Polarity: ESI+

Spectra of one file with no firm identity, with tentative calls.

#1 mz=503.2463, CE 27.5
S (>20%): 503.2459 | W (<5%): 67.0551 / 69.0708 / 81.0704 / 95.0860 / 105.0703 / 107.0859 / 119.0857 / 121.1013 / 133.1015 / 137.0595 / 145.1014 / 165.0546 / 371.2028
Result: Low-mass fragments fit 145.1014 C11H13+, 133.1015 C10H13+, 121.1013 C9H13+, 119.0857 C9H11+, 107.0859 C8H11+, 105.0703 C8H9+, 95.0860 C7H11+, 81.0704 C6H9+.

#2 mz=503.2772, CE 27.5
S (>20%): 81.0705 [C6H9+] / 98.9847 [H4O4P+] / 123.0807 [C8H11O+] / 179.1430 [C12H19O+] / 331.2629 [C22H35O2+ (C3H9O6P lost)] / 405.2999 [C25H41O4+ (H3PO4 lost)] / 503.2766 [precursor] | M (5-20%): 55.0551 [C4H7+] / 67.0550 [C5H7+] / 69.0707 [C5H9+] / 71.0864 [C5H11+] / 79.0549 [C6H7+] / 91.0548 [C7H7+] / 93.0704 [C7H9+] / 95.0861 [C7H11+] / 105.0703 [C8H9+] / 107.0858 [C8H11+] / 109.0652 [C7H9O+] / 109.1015 [C8H13+] / 119.0858 [C9H11+] / 121.1016 [C9H13+] / 133.1011 [C10H13+] / 135.0804 [C9H11O+] / 149.0958 [C10H13O+] / 173.0211 [C3H10O6P+] / 175.1478 [C13H19+] / 177.1273 [C12H17O+] / 205.1590 [C14H21O+] / 289.2158 / 303.2673 / 349.2734 [C22H37O3+ (C3H7O5P lost)] | W (<5%): 57.0343 [C3H5O+] / 83.0862 [C6H11+] / 131.0856 [C10H11+] / 147.1174 [C11H15+] / 485.2619
Result: Best ion formula, uncertain: C25H44O8P+.

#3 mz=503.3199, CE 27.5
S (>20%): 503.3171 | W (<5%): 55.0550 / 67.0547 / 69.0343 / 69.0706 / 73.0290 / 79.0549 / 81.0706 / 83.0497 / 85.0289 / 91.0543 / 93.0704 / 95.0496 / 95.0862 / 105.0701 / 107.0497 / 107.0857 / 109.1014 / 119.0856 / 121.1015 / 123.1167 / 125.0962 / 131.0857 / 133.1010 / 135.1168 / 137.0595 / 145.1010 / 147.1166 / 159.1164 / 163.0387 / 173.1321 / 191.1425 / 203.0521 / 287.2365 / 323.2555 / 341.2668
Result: Precursor loses C6H10O5 to 341.2668. Low-mass fragments fit 145.1010 C11H13+, 135.1168 C10H15+, 133.1010 C10H13+, 131.0857 C10H11+, 125.0962 C8H13O+, 123.1167 C9H15+, 121.1015 C9H13+, 119.0856 C9H11+, 109.1014 C8H13+, 107.0857 C8H11+, 107.0497 C7H7O+, 105.0701 C8H9+, 95.0862 C7H11+, 95.0496 C6H7O+, 93.0704 C7H9+, 91.0543 C7H7+, 85.0289 C4H5O2+, 83.0497 C5H7O+, 73.0290 C3H5O2+, 67.0547 C5H7+. Possible markers: 91.0543 (benzyl or tropylium).

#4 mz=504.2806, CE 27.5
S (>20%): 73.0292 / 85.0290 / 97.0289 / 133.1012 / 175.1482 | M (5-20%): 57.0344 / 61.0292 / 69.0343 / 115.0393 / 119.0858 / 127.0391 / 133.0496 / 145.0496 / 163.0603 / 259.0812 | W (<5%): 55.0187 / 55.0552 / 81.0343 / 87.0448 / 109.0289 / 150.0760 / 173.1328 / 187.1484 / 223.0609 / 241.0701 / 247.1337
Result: Tentative formulas, best first: C24H42NO10+ (75% of fragment height). The first would be C24H38O10 as [M+NH4]+. Assuming C24H42NO10+: peaks explained: 259.0812 C11H15O7+, 175.1482 C13H19+, 163.0603 C6H11O5+, 145.0496 C6H9O4+, 133.1012 C10H13+, 133.0496 C5H9O4+, 127.0391 C6H7O3+, 119.0858 C9H11+, 115.0393 C5H7O3+, 97.0289 C5H5O2+, 85.0290 C4H5O2+, 73.0292 C3H5O2+, 69.0343 C4H5O+, 61.0292 C2H5O2+, 57.0344 C3H5O+.

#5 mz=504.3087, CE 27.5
S (>20%): 86.0971 [C5H12N+] / 184.0734 [C5H15NO4P+] | M (5-20%): 60.0816 [C3H10N+] / 125.0000 [C2H6O4P+] | W (<5%): 71.0736 / 98.9845 [H4O4P+] / 373.2730 / 504.3048 [precursor]
Result: Tentatively the lipid LPC 17:3 (C25H46NO7P, [M+H]+).

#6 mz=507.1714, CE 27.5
S (>20%): 163.0390 [C9H7O3+] | M (5-20%): 117.0338 [C8H5O+] / 135.0441 [C8H7O2+] / 145.0284 [C9H5O2+] / 325.0915 [C15H17O8+ (C6H14O6 lost)] | W (<5%): 89.0391 [C7H5+] / 181.0493 / 307.0805
Result: [M+H]+ of C21H30O14; a weak lead is hebitol II, O=C(C=Cc1ccc(O)c(O)c1)OCC1OC(OCC(O)C(O)C(O)C(O)CO)C(O)C(O)C1O or something close to it. Class: Fatty Acyls.
Ranked candidates for C21H30O14 [M+H]+: hebitol II, O=C(C=Cc1ccc(O)c(O)c1)OCC1OC(OCC(O)C(O)C(O)C(O)CO)C(O)C(O)C1O, p=0.61; other, p=0.39

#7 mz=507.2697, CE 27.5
S (>20%): 195.0029 [C3H9NaO6P+] / 313.2734 [C19H37O3+ (C3H8NaO6P lost)] | M (5-20%): 57.0707 [C4H9+] / 71.0863 [C5H11+] / 85.1018 [C6H13+] / 95.0860 [C7H11+] / 507.2690 [precursor] | W (<5%): 55.0551 / 57.0344 [C3H5O+] / 67.0550 / 69.0707 / 81.0706 [C6H9+] / 83.0861 / 109.1017 / 176.9924
Result: Likely the lipid LPG 16:0 (C22H45O9P, [M+Na]+).

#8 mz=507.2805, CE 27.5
S (>20%): 69.0343 [C4H5O+] / 85.0290 [C4H5O2+] / 87.0446 [C4H7O2+] / 97.0289 [C5H5O2+] / 115.0393 [C5H7O3+] / 133.0496 [C5H9O4+] / 145.0496 [C6H9O4+] / 177.1638 [C13H21+] / 195.1744 [C13H23O+] / 213.1848 [C13H25O2+] | M (5-20%): 55.0551 [C4H7+] / 57.0344 [C3H5O+] / 69.0707 [C5H9+] / 81.0341 [C5H5O+] / 81.0706 [C6H9+] / 85.0654 [C5H9O+] / 86.0324 / 95.0860 [C7H11+] / 99.0809 [C6H11O+] / 105.0009 / 107.0860 [C8H11+] / 109.0286 [C6H5O2+] / 109.1016 [C8H13+] / 121.1014 [C9H13+] / 124.0519 / 127.0391 [C6H7O3+] / 131.0494 [C9H7O+] / 135.1168 [C10H15+] / 137.0598 [C8H9O2+] / 137.1326 [C10H17+] / 139.1118 [C9H15O+] / 146.0531 / 163.0603 [C6H11O5+] / 165.0909 [C10H13O2+] / 166.0947 / 329.1417
Result: Likely formula C24H42O11 ([M+H]+, ion C24H43O11+).

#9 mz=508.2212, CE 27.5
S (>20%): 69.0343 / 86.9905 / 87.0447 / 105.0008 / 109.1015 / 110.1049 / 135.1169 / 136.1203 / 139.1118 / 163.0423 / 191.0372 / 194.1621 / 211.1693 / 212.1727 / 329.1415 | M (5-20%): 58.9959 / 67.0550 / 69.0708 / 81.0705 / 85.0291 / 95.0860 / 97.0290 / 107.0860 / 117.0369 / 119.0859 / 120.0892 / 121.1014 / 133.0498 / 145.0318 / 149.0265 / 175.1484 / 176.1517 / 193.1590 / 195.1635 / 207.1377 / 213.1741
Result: Low-mass fragments fit 139.1118 C9H15O+, 135.1169 C10H15+, 133.0498 C5H9O4+, 121.1014 C9H13+, 119.0859 C9H11+, 109.1015 C8H13+, 107.0860 C8H11+, 97.0290 C5H5O2+, 95.0860 C7H11+, 87.0447 C4H7O2+, 85.0291 C4H5O2+, 81.0705 C6H9+.

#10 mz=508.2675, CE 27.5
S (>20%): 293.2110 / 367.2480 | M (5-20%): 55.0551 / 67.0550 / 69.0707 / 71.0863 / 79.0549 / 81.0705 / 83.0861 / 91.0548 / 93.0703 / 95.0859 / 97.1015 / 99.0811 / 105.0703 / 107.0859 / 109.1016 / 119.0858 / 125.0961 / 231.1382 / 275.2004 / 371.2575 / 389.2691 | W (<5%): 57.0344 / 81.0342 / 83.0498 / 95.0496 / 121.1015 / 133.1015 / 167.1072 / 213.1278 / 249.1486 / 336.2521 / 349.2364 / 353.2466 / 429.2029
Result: Precursor loses C2H8NO4P to 367.2480. Tentative formulas, best first: C23H43NO9P+ (75% of fragment height); C28H39NNaO6+ (70% of fragment height). The first would be C23H42NO9P as [M+H]+. Assuming C23H43NO9P+: peaks explained: 371.2575 C17H40O6P+, 367.2480 C21H35O5+, 353.2466 C17H38O5P+, 293.2110 C18H29O3+, 275.2004 C18H27O2+, 249.1486 C15H21O3+, 231.1382 C15H19O2+, 125.0961 C8H13O+, 121.1015 C9H13+, 119.0858 C9H11+, 109.1016 C8H13+, 107.0859 C8H11+, 105.0703 C8H9+, 99.0811 C6H11O+, 97.1015 C7H13+, 95.0859 C7H11+, 93.0703 C7H9+, 91.0548 C7H7+, 83.0861 C6H11+, 81.0705 C6H9+, 81.0342 C5H5O+, 79.0549 C6H7+, 71.0863 C5H11+, 69.0707 C5H9+, 67.0550 C5H7+, 57.0344 C3H5O+, 55.0551 C4H7+.

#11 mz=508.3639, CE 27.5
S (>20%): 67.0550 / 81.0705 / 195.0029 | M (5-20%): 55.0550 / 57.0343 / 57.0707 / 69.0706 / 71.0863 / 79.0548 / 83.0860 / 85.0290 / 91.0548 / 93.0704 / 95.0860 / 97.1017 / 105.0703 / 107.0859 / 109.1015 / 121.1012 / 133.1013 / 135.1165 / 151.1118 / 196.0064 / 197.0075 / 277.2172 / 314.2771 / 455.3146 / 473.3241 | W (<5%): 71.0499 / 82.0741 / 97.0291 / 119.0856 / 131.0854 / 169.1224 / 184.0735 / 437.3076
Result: Low-mass fragments fit 151.1118 C10H15O+, 133.1013 C10H13+, 121.1012 C9H13+, 109.1015 C8H13+, 107.0859 C8H11+, 105.0703 C8H9+, 97.1017 C7H13+, 95.0860 C7H11+, 93.0704 C7H9+, 91.0548 C7H7+, 85.0290 C4H5O2+, 83.0860 C6H11+, 81.0705 C6H9+, 79.0548 C6H7+.

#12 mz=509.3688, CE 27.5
S (>20%): 67.0551 [C5H7+] / 69.0707 [C5H9+] / 81.0706 [C6H9+] / 83.0862 [C6H11+] / 93.0706 [C7H9+] / 95.0860 [C7H11+] / 107.0859 [C8H11+] / 109.1015 [C8H13+] / 123.1170 [C9H15+] / 137.1324 [C10H17+] / 149.1325 [C11H17+] / 167.1433 [C11H19O+] / 275.2733 [C20H35+] / 293.2838 | M (5-20%): 55.0551 [C4H7+] / 57.0708 [C4H9+] / 71.0864 [C5H11+] / 79.0547 [C6H7+] / 85.0292 [C4H5O2+] / 85.0655 [C5H9O+] / 91.0549 [C7H7+] / 97.1017 [C7H13+] / 99.0810 [C6H11O+] / 111.0809 [C7H11O+] / 111.1172 [C8H15+] / 121.1013 [C9H13+] / 125.1326 [C9H17+] / 135.1171 [C10H15+] / 137.0600 [C8H9O2+] / 151.1483 [C11H19+] / 155.1432 [C10H19O+] / 163.1482 [C12H19+] / 165.0912 [C10H13O2+] / 165.1639 [C12H21+] / 179.1793 [C13H23+] | W (<5%): 105.0703 [C8H9+]
Result: Best ion formula, uncertain: C26H53O9+.

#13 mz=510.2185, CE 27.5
S (>20%): 89.0603 [C4H9O2+] / 119.0495 [C8H7O+] / 137.0597 [C8H9O2+] / 147.0440 [C9H7O2+] / 179.0703 [C10H11O3+] | M (5-20%): 69.0342 [C4H5O+] / 85.0290 [C4H5O2+] / 91.0547 [C7H7+] / 97.0289 [C5H5O2+] / 127.0393 [C6H7O3+] / 135.0653 [C5H11O4+] / 181.0860 [C10H13O3+] / 197.0810 [C10H13O4+] / 203.0703 [C12H11O3+] | W (<5%): 71.0500 [C4H7O+] / 81.0342 / 87.0448 / 99.0444 / 109.0289 / 122.0364 / 133.0496 / 145.0496 [C6H9O4+] / 151.0756 / 163.0758 / 167.0706 / 175.0757 / 177.0551 / 191.0702 [C11H11O3+] / 205.0862 / 215.0701 [C13H11O3+] / 229.0855 [C14H13O3+] / 233.0813 / 257.0804 [C15H13O4+] / 261.0971 / 275.0917 / 293.1023
Result: Likely formula C21H32O13 ([M+NH4]+, ion C21H36NO13+).
Ranked candidates for C21H32O13 [M+NH4]+: COc1cc(C)cc(OC)c1OC1OC(COC2OC(CO)C(O)C(O)C2O)C(O)C(O)C1O, p=0.10; COc1ccc(CCOC2OC(CO)C(O)C(OC3OC(CO)C(O)C(O)C3O)C2O)cc1O, p=0.03; other, p=0.87

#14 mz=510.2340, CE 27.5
S (>20%): 71.0499 [C4H7O+] / 85.0291 [C4H5O2+] / 137.0598 [C8H9O2+] / 151.0754 [C9H11O2+] / 317.1383 [C18H21O5+ (C7H15NO5 lost)] | M (5-20%): 69.0343 [C4H5O+] / 81.0704 [C6H9+] / 91.0549 [C7H7+] / 93.0705 [C7H9+] / 119.0491 [C8H7O+] / 120.0812 / 121.0653 [C8H9O+] / 123.0444 [C7H7O2+] / 129.0548 [C6H9O3+] / 129.0695 [C10H9+] / 147.0444 [C9H7O2+] / 147.0653 [C6H11O4+] / 149.0597 [C9H9O2+] / 157.0650 [C11H9O+] / 161.0597 [C10H9O2+] / 163.0389 [C9H7O3+] / 163.0754 [C10H11O2+] / 164.0922 [C6H14NO4+] / 175.0753 [C11H11O2+] / 181.0860 [C10H13O3+] / 181.1230 [C11H17O2+] / 189.0912 [C12H13O2+] / 199.1332 [C11H19O3+] / 211.0756 [C14H11O2+] / 221.0599 [C15H9O2+] / 241.0858 [C15H13O3+] / 253.0866 [C16H13O3+] / 271.0963 [C16H15O4+] / 273.1124 [C16H17O4+] / 299.1279 [C18H19O4+] / 329.1398 [C19H21O5+ (C6H15NO5 lost)]
Result: [M+NH4]+ of C25H32O10; probably Massonianoside B, COc1cc(C2Oc3c(O)cc(CCCO)cc3C2CO)ccc1OC1OC(C)C(O)C(O)C1O or a near isomer. Class: 2-arylbenzofuran flavonoids.
Ranked candidates for C25H32O10 [M+NH4]+: Massonianoside B, COc1cc(C2Oc3c(O)cc(CCCO)cc3C2CO)ccc1OC1OC(C)C(O)C(O)C1O, p=0.75; COc1cc(C2Oc3c(O)cc(CCCO)cc3C2COC2OC(C)C(O)C(O)C2O)ccc1O, p=0.06; COc1cc(C2Oc3cc(CCCO)ccc3OC2COC2OC(C)C(O)C(O)C2O)ccc1O, p=0.03; other, p=0.16

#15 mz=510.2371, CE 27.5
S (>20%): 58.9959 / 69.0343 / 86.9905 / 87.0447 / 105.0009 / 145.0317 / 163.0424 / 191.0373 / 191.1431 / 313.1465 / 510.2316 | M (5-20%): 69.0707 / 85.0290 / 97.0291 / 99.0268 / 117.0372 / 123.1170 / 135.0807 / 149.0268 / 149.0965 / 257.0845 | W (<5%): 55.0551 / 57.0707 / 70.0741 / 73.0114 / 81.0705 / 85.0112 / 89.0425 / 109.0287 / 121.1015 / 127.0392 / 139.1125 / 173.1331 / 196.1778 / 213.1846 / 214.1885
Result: Low-mass fragments fit 149.0965 C10H13O+, 135.0807 C9H11O+, 123.1170 C9H15+, 87.0447 C4H7O2+, 85.0290 C4H5O2+.

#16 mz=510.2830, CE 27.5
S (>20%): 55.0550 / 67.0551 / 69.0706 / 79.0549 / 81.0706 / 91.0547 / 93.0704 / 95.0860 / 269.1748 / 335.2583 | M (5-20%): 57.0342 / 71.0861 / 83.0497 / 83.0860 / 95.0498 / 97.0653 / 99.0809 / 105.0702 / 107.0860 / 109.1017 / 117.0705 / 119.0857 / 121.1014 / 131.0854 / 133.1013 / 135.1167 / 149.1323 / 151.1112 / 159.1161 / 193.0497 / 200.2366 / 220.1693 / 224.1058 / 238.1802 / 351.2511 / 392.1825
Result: Low-mass fragments fit 135.1167 C10H15+, 133.1013 C10H13+, 131.0854 C10H11+, 121.1014 C9H13+, 119.0857 C9H11+, 117.0705 C9H9+, 109.1017 C8H13+, 107.0860 C8H11+, 105.0702 C8H9+, 99.0809 C6H11O+, 97.0653 C6H9O+, 95.0860 C7H11+, 95.0498 C6H7O+, 93.0704 C7H9+, 91.0547 C7H7+, 83.0860 C6H11+, 83.0497 C5H7O+, 71.0861 C5H11+. Possible markers: 91.0547 (benzyl or tropylium).
